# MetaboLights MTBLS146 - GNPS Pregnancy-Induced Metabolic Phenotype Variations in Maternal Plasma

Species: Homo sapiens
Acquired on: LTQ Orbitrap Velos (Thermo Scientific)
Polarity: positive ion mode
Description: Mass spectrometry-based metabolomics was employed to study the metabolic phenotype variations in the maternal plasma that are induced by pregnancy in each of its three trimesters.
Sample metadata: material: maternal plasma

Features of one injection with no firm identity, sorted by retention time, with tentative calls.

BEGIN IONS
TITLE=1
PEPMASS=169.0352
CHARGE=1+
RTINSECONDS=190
109.0429 4
125.0973 5
126.0376 8
136.9683 4
141.0418 100 C4H5N4O2+ (loss of CO)
142.0710 3
151.0302 29
151.9943 50
END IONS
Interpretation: Likely Uric acid, O=c1[nH]c(=O)c2[nH]c(O)nc2[nH]1 (C5H4N4O3, [M+H]+). This scan alone may not settle the call. Estimated probability 0.80.
Possible structures for C5H4N4O3 [M+H]+ (probability): Uric acid, O=c1[nH]c(=O)c2[nH]c(O)nc2[nH]1: 80%; something else: 20%

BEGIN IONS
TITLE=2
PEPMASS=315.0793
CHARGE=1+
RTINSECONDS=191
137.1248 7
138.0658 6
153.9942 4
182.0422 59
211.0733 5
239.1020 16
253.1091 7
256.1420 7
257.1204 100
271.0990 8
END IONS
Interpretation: Ion formula probably C10H16N2NaO8+. Some main peaks are unassigned, so the spectrum may be mixed.

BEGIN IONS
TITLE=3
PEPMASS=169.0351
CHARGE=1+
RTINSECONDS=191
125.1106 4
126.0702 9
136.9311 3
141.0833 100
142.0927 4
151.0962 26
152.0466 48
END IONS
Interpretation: Composition C5H5N4O3+; not identified further. This scan alone may not settle the call. Some main peaks are unassigned, so the spectrum may be mixed.

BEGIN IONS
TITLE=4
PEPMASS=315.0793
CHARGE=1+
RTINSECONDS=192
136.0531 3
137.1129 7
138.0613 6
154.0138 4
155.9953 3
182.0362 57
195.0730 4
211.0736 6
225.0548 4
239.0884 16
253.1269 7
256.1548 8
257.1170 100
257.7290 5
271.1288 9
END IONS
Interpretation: Ion formula probably C10H16N2NaO8+. This scan alone may not settle the call. Some main peaks are unassigned, so the spectrum may be mixed.

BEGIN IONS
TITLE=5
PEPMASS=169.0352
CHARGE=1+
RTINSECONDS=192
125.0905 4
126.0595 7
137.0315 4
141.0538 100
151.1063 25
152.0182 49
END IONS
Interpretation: Composition C5H5N4O3+; not identified further. This scan alone may not settle the call. Some main peaks are unassigned, so the spectrum may be mixed.

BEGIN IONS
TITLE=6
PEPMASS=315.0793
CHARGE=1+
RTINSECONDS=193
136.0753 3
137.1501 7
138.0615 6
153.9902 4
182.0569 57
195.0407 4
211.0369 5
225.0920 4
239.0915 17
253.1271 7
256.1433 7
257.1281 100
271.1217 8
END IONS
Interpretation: Ion formula probably C10H16N2NaO8+. This scan alone may not settle the call. Some main peaks are unassigned, so the spectrum may be mixed.

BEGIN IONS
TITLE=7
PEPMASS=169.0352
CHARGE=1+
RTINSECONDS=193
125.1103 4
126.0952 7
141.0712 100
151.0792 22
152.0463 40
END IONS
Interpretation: Composition C5H5N4O3+; not identified further. This scan alone may not settle the call. Some main peaks are unassigned, so the spectrum may be mixed.

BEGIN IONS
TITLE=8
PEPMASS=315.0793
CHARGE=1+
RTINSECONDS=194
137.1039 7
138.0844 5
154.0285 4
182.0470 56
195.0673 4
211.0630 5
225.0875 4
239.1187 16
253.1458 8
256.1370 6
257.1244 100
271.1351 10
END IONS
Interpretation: Ion formula probably C10H16N2NaO8+. This scan alone may not settle the call. Some main peaks are unassigned, so the spectrum may be mixed.

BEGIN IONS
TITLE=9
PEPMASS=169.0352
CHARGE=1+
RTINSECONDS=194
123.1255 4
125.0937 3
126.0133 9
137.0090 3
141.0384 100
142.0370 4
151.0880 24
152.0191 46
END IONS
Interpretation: Composition C5H5N4O3+; not identified further. This scan alone may not settle the call.

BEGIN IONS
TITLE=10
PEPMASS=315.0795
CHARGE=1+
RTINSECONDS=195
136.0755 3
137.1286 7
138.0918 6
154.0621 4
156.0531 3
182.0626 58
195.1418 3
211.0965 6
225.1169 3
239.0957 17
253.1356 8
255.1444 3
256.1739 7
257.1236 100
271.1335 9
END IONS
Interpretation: Ion formula probably C10H16N2NaO8+. This scan alone may not settle the call. Some main peaks are unassigned, so the spectrum may be mixed.

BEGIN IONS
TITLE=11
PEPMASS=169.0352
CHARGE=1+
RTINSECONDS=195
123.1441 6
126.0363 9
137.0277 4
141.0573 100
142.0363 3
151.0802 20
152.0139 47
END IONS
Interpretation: Composition C5H5N4O3+; not identified further. This scan alone may not settle the call. Some main peaks are unassigned, so the spectrum may be mixed.

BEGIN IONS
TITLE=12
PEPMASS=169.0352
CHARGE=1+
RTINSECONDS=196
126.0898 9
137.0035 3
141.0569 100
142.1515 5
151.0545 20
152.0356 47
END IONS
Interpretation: Ion formula probably C5H5N4O3+. This scan alone may not settle the call. Some main peaks are unassigned, so the spectrum may be mixed.

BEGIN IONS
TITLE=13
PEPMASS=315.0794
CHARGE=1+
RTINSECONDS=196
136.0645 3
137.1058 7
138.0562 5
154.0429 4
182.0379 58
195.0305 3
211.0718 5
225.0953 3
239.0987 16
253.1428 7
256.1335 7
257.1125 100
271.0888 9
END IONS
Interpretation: Ion formula probably C10H16N2NaO8+. This scan alone may not settle the call. Some main peaks are unassigned, so the spectrum may be mixed.

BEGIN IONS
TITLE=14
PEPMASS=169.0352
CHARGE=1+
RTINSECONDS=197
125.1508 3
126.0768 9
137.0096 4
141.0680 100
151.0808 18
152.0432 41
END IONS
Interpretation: Composition C5H5N4O3+; not identified further. This scan alone may not settle the call. Some main peaks are unassigned, so the spectrum may be mixed.

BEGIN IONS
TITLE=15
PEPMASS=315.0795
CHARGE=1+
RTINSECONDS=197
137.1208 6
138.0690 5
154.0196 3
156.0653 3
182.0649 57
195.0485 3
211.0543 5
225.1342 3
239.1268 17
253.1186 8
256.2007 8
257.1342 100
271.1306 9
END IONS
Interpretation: Ion formula probably C10H16N2NaO8+. This scan alone may not settle the call. Some main peaks are unassigned, so the spectrum may be mixed.
